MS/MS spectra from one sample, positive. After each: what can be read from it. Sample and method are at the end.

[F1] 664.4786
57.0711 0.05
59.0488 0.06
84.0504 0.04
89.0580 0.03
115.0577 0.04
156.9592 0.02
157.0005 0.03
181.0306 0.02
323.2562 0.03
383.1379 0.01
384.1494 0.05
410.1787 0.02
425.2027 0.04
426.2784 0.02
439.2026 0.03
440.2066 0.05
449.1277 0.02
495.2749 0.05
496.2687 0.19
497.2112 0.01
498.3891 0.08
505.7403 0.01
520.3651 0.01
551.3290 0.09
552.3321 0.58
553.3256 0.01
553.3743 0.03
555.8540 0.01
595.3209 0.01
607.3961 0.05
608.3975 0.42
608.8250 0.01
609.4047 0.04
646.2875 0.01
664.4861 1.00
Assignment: No confident formula. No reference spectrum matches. RT = 16.5 min

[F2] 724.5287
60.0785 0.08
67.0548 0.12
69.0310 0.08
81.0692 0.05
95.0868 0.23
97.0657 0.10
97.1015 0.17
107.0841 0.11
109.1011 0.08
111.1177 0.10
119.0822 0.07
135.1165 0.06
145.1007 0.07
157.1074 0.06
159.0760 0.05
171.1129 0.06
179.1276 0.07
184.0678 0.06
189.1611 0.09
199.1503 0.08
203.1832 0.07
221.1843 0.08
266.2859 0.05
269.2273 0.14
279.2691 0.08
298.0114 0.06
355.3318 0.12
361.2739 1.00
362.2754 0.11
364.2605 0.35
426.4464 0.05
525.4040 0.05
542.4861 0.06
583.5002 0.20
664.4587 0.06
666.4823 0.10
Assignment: Likely formula C41H74NO7P ([M+H]+, ion C41H75NO7P+). Likely class: Glycerophospholipids. Estimated probability 0.99. RT = 16.5 min

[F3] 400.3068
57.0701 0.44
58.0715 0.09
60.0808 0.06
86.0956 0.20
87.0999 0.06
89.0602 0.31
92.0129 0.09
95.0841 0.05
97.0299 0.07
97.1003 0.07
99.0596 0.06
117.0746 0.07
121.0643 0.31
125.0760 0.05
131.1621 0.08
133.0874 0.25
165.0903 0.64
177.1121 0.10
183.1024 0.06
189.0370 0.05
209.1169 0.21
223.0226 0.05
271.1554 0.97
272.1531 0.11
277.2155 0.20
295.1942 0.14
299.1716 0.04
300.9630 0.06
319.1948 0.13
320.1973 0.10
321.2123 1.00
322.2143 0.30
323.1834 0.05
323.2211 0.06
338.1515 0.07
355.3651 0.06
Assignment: Ion formula C22H42NO5+; adduct and structure open. Estimated probability 0.97. RT = 16.5 min

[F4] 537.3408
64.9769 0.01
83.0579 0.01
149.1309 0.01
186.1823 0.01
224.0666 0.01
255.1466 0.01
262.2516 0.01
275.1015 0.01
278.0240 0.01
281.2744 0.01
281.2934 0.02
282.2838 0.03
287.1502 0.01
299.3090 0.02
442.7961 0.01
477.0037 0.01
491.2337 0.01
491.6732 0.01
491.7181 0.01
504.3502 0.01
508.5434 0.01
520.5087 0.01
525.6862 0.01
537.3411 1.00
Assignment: Ion formula C28H50NaO8+; adduct and structure open. Another ion of the same compound would help confirm this. RT = 16.6 min

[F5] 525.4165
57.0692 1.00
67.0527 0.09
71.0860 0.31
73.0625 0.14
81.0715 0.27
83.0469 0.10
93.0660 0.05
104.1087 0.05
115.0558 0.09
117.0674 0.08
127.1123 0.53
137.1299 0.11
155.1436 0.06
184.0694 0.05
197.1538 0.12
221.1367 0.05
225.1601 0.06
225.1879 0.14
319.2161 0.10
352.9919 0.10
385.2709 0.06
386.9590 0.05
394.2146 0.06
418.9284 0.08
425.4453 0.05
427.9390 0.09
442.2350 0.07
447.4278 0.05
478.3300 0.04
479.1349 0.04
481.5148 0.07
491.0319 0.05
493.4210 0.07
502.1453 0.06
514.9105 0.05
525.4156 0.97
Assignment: No confident formula. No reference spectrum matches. RT = 16.6 min

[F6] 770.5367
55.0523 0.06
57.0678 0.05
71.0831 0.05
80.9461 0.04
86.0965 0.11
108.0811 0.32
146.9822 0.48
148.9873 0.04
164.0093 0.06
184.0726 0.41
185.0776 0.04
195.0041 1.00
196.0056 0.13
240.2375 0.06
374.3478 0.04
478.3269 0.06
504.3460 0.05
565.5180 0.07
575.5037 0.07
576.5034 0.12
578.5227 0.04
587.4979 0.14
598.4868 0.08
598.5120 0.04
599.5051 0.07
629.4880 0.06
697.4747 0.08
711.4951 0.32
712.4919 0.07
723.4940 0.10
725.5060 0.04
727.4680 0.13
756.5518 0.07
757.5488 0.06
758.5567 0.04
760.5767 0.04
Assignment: Tentative composition C42H77NO9P+. Estimated probability 0.58. RT = 16.6 min

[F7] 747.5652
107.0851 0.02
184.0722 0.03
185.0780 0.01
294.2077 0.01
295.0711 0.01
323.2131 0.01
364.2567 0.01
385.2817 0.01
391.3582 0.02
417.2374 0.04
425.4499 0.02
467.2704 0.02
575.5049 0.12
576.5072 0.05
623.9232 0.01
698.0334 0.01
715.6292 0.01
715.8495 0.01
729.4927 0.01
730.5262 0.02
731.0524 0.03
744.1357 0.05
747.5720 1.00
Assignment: A weak lead: PC 32:2, C40H76NO8P, [M+NH4]+. Estimated probability 0.53. RT = 16.7 min

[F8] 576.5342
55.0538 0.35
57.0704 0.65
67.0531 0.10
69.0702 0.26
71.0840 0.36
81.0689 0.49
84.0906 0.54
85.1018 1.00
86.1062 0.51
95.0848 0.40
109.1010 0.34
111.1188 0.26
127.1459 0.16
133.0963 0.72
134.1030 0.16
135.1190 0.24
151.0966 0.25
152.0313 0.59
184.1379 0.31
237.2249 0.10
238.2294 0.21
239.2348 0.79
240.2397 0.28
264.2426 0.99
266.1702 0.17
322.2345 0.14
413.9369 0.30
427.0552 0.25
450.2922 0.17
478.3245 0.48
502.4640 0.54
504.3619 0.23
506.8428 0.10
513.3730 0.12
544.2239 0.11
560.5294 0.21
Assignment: No confident formula. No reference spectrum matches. RT = 16.8 min

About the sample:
Acquired on: 6545 Q-TOF LC/MS
Run type: blank
Study: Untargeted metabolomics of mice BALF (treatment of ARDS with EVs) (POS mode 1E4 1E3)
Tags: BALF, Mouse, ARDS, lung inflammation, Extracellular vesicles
